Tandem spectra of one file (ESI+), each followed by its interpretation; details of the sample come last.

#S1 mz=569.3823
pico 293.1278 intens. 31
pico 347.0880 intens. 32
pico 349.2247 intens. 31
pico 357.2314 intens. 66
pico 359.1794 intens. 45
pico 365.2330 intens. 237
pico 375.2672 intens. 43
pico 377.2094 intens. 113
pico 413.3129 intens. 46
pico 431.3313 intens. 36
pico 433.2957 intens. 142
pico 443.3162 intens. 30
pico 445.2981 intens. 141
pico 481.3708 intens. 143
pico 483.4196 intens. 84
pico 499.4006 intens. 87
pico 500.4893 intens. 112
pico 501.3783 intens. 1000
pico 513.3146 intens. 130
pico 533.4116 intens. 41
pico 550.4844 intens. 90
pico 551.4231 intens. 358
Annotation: Ion formula C35H53O6+; adduct and structure open. A better scan would help confirm this. Some main peaks are unassigned, so the spectrum may be mixed. tR 9.0 min.

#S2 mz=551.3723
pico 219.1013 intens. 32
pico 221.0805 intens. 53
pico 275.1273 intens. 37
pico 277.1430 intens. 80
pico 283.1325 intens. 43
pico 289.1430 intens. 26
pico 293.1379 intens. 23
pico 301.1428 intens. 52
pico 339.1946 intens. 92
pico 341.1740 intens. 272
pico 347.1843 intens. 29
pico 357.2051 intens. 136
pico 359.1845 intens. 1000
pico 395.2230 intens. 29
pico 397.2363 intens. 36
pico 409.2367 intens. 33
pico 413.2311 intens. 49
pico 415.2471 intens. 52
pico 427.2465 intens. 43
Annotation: Ion C35H51O5+, likely [M+H]+ of C35H50O5; structure open. Likely class: Prenol lipids. Estimated probability 0.75. tR 9.0 min.
Peak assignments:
  221.0805 = C12H13O4+
  277.1430 = C16H21O4+
  283.1325 = C18H19O3+
  301.1428 = C18H21O4+
  339.1946 = C22H27O3+
  341.1740 = C21H25O4+
  357.2051 = C22H29O4+
  359.1845 = C21H27O5+
  413.2311 = C25H33O5+
  415.2471 = C25H35O5+
  427.2465 = C26H35O5+

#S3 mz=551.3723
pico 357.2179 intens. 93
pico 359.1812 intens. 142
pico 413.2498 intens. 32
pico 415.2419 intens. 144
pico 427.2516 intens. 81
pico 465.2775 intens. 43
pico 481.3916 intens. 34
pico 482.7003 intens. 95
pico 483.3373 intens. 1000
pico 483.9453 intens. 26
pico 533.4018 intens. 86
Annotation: Best ion formula, uncertain: C35H51O5+. A better scan would help confirm this. Some main peaks are unassigned, so the spectrum may be mixed. tR 9.0 min.

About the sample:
Source given for the study: soil microbial community
Mass spectrometer: LTQ Orbitrap Velos Pro
Treatment: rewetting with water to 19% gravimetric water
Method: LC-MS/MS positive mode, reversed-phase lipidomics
Time: 180 min after wet-up
Material: arid grassland soil
Study: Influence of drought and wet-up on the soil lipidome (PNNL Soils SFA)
